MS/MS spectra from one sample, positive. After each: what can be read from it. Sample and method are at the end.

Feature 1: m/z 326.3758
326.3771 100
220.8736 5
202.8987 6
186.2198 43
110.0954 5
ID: The ion is C22H48N+. This scan alone may not settle the call. RT = 7.9 min

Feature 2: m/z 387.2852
206.1255 7
205.1236 26
192.1095 11
191.1063 100 C12H15O2+ (C13H24O lost)
189.1296 7
187.1116 7 C13H15O+
177.0910 20 C11H13O2+
176.0823 10 C11H12O2+•
175.1119 12 C12H15O+
173.0972 4
161.0956 6 C11H13O+
159.1144 4
151.0751 37 C9H11O2+
135.0777 4
ID: Tentative composition C25H39O3+. Confidence 0.89. RT = 8.0 min.
Possible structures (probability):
11'-Carboxy-gamma-chromanol, Cc1c(O)cc2c(c1C)OC(C)(CCCC(C)CCCC(C)CCC(=O)O)CC2 as [M+H-H2O]+: 0.25
CC(=O)C(C)CCCC(C)=CCCC1(C)CCc2c(C)c(O)c(C)c(C)c2O1 as [M+H]+: 0.06
something else: 0.69

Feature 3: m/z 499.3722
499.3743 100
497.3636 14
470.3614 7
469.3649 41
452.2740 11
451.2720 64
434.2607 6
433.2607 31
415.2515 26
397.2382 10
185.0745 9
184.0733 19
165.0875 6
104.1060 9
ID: Precursor loses CH2O to 469.3649. Fragments with one fitting formula: 104.1060 C5H14NO+. RT = 6.7 min

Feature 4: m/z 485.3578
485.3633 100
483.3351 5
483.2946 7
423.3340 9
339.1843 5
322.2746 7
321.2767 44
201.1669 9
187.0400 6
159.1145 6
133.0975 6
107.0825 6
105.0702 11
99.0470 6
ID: Fragments with one fitting formula: 105.0702 C8H9+. RT = 7.1 min

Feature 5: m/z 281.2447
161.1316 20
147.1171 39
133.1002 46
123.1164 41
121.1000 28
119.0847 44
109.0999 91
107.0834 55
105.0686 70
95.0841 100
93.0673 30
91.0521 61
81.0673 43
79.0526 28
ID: Tentative composition C18H33O2+. Another ion of the same compound would help confirm this. RT = 7.5 min

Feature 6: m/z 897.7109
433.3564 5
432.3552 30
431.3498 100 C28H47O3+
431.2905 5 C30H39O2+
414.3444 5
413.3414 18 C28H45O2+
293.2783 4
231.1387 7
221.1187 7
217.1202 5
205.1212 6 C13H17O2+
191.1067 10 C12H15O2+
177.0890 4
151.0735 30
ID: Tentative composition C56H97O8+. Another ion of the same compound would help confirm this. Confidence 0.78. RT = 7.9 min

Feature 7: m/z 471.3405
471.3433 100 C28H48NaO4+ (precursor)
469.3066 3
453.3371 1
389.0976 1
322.2740 3
321.2746 11 C19H38NaO2+ (C9H10O2 lost)
243.0556 1
225.0367 1
214.0945 1
213.0902 3
173.0555 1
151.0751 4 C9H11O2+
123.1181 1
105.0614 1
ID: Tentative composition C28H48NaO4+. Another ion of the same compound would help confirm this. Confidence 0.75. RT = 7.8 min

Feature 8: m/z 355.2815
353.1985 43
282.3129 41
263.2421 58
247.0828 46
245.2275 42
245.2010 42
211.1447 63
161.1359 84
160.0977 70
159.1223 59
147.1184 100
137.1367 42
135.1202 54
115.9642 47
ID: Tentative composition C21H39O4+. Some main peaks are unassigned, so the spectrum may be mixed. RT = 7.9 min

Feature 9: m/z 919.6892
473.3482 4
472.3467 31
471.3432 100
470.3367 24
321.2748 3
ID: Tentative composition C56H96NaO8+. Confidence 0.79. RT = 7.9 min

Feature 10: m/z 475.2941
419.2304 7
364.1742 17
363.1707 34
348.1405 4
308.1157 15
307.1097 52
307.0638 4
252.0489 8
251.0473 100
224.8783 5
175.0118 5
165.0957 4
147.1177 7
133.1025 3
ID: Likely formula C28H43O4P ([M+H]+, ion C28H44O4P+). RT = 8.2 min

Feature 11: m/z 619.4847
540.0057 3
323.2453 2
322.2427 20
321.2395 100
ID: Tentative composition C36H68NaO6+. Confidence 0.82. RT = 7.5 min

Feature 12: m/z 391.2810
225.0428 3
201.1223 3
192.1091 4
191.1058 28 C12H15O2+
178.0938 5
177.0908 83 C11H13O2+
165.0910 22 C10H13O2+
163.0729 12
151.0741 3
149.0938 5
138.0633 8
137.0966 3
137.0588 100 C8H9O2+
109.0632 10
ID: Likely formula C24H38O4 ([M+H]+, ion C24H39O4+). Confidence 0.82. RT = 7.4 min

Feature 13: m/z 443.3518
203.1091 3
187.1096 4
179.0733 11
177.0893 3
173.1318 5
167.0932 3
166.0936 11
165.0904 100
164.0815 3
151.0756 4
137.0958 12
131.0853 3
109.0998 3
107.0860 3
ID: Fragments with one fitting formula: 137.0958 C9H13O+. Candidate ion formulas, none certain: C26H51O3S+, score 0.16. RT = 8.0 min

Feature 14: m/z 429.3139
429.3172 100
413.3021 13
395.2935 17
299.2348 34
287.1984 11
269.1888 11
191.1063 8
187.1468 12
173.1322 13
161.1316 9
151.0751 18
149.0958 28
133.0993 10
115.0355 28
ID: Fragments with one fitting formula: 173.1322 C13H17+, 161.1316 C12H17+, 149.0958 C10H13O+. RT = 6.7 min

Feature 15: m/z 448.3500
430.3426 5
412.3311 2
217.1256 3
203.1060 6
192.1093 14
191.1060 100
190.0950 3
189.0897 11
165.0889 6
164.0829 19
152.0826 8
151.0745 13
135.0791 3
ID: Candidate ion formulas, none certain: C26H46N3O3+, score 0.88; C24H51NO4P+, score 0.11. If right, neutral C26H45N3O3, [M+H]+. Under C26H46N3O3+: peaks explained: 430.3426 C26H44N3O2+, 203.1060 C13H15O2+, 191.1060 C12H15O2+, 189.0897 C12H13O2+, 151.0745 C9H11O2+. RT = 7.9 min

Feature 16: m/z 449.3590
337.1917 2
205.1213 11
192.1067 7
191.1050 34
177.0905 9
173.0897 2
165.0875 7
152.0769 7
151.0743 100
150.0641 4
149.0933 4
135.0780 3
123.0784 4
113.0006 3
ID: Candidate ion formulas, none certain: C28H49O4+, score 0.74. If right, neutral C28H48O4, [M+H]+. Under C28H49O4+: fragment formulas: 205.1213 C13H17O2+, 191.1050 C12H15O2+, 177.0905 C11H13O2+, 151.0743 C9H11O2+. RT = 7.2 min

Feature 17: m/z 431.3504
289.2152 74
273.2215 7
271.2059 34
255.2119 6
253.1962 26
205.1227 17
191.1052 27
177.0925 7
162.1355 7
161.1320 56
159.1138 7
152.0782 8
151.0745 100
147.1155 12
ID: Candidate ion formulas, none certain: C28H47O3+, score 0.54. Under C28H47O3+: peaks explained: 289.2152 C19H29O2+, 273.2215 C19H29O+, 191.1052 C12H15O2+, 161.1320 C12H17+, 151.0745 C9H11O2+, 147.1155 C11H15+. RT = 6.8 min

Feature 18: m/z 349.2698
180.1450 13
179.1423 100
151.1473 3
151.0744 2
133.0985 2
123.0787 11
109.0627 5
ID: Candidate ion formulas, none certain: C22H37O3+, score 0.15. RT = 7.2 min

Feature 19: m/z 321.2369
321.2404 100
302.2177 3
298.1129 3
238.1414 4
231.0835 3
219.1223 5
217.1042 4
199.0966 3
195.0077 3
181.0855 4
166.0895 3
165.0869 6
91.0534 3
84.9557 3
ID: The ion is C18H34NaO3+. Another ion of the same compound would help confirm this. RT = 7.5 min

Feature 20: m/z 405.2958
205.1226 4
191.1068 17 C12H15O2+
177.0922 4
152.0785 11
151.0746 100 C9H11O2+
150.0668 3
123.0787 5
95.0854 2
ID: [M+H]+ of C25H40O4; a weak lead is 11'-Carboxy-gamma-chromanol, Cc1c(O)cc2c(c1C)OC(C)(CCCC(C)CCCC(C)CCC(=O)O)CC2 or something close to it. Class: Prenol lipids. Confidence 0.53. RT = 8.0 min.
Possible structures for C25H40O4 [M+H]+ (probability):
11'-Carboxy-gamma-chromanol, Cc1c(O)cc2c(c1C)OC(C)(CCCC(C)CCCC(C)CCC(=O)O)CC2: 0.41
something else: 0.59

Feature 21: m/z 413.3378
217.1188 12
206.1233 5
205.1241 26
204.1076 5
203.1057 17 C13H15O2+
192.1070 13
191.1064 59 C12H15O2+
189.0897 10 C12H13O2+
188.0830 7
178.0934 10
177.0898 50 C11H13O2+
152.0769 10
151.0740 100 C9H11O2+
149.0621 6
ID: [M+H]+ of C28H44O2; a weak lead is CC(C)=CCCC(C)CCCC(C)=CCCC1(C)CCc2cc(O)c(C)c(C)c2O1 or something close to it. Class: Prenol lipids. Confidence 0.52. RT = 7.9 min.
Possible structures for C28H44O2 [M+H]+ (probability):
CC(C)=CCCC(C)CCCC(C)=CCCC1(C)CCc2cc(O)c(C)c(C)c2O1: 0.37
CC(=CCCC1(C)CCc2c(C)c(O)cc(C)c2O1)CCC=C(C)CCCC(C)C: 0.20
C=CC(C(C)CCC=C(C)CCCC(C)C)C1(C)CCc2c(C)c(O)cc(C)c2O1: 0.03
something else: 0.40

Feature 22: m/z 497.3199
497.3263 6 C24H50O8P+ (precursor)
311.1890 4
229.0454 8 C6H14O7P+
223.1031 2
220.1754 3
219.0988 3
184.0715 12 C9H12O4+•
165.0887 8
156.0117 3
155.0096 100 C3H8O5P+
133.0985 2
107.0844 2
98.9821 29
95.0842 2
ID: Likely the lipid LPG O-18:1 (C24H49O8P, [M+H]+). Confidence 0.89. RT = 7.6 min

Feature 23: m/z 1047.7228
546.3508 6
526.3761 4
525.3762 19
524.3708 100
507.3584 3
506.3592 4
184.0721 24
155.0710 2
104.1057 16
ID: The ion is C52H109N2O14P2+. Some main peaks are unassigned, so the spectrum may be mixed. RT = 7.0 min

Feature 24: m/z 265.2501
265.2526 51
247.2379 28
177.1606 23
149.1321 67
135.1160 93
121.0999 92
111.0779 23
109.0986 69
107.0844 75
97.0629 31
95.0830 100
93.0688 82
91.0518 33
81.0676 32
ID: Fragments with one fitting formula: 135.1160 C10H15+, 121.0999 C9H13+, 107.0844 C8H11+, 93.0688 C7H9+. RT = 7.1 min

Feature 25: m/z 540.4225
540.4255 13 C31H58NO6+ (precursor)
367.3368 7
341.3180 10
340.3191 100 C21H42NO2+
311.2984 6
284.2561 11 C17H34NO2+
283.2620 43 C18H35O2+
257.2653 5
211.1410 4
184.0771 4
177.0919 3
159.1029 7
123.1147 14
102.0908 17 C5H12NO+
ID: Likely formula C31H57NO6 ([M+H]+, ion C31H58NO6+). Confidence 0.78. RT = 7.8 min.
Possible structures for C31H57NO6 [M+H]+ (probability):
CCCCCCCCCCCCCCCC(=O)OCCN1C(C)(C)CC(OC(=O)CCC(=O)O)CC1(C)C (in silico): 0.23
something else: 0.77

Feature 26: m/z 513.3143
513.3177 3 C24H50O9P+ (precursor)
357.2320 3
343.3085 5
342.3069 24
341.3040 100 C21H41O3+ (C3H9O6P lost)
339.2231 5
285.2747 5
267.2685 3
256.2596 3
173.0184 8
157.0164 3
155.0081 13
98.9829 7 H4O4P+
95.0839 5
ID: Likely the lipid LPG 18:0 (C24H49O9P, [M+H]+). This scan alone may not settle the call. Confidence 0.70. RT = 7.1 min

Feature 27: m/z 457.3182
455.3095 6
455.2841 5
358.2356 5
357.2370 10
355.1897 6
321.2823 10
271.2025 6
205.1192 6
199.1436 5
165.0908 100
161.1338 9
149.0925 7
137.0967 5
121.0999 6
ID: Fragments with one fitting formula: 165.0908 C10H13O2+, 121.0999 C9H13+. RT = 7.2 min

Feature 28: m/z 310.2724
293.2665 24
292.2632 100 C19H34NO+ (H2O lost)
274.2474 7
264.2695 53
250.2165 8 C16H28NO+ (C3H8O lost)
222.1946 6
218.8679 9
124.0819 7
122.0579 10
121.0984 7
110.0591 38 C6H8NO+
110.0313 6
109.0518 6
105.0709 8
ID: The ion is C19H36NO2+. This scan alone may not settle the call. Confidence 0.95. RT = 7.2 min

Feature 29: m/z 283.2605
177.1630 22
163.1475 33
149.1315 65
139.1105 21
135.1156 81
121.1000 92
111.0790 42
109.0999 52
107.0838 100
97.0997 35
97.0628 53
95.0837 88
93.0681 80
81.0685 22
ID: Fragments with one fitting formula: 109.0999 C8H13+. RT = 7.1 min

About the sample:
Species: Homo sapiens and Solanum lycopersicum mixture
Acquired on: maXis
Sample: serum percent: 50; extract: 70/30 methanol/water, SPE Oasis HLB; material: mixture of human serum (NIST SRM 1950), human fecal extracts and tomato seedling extract
Data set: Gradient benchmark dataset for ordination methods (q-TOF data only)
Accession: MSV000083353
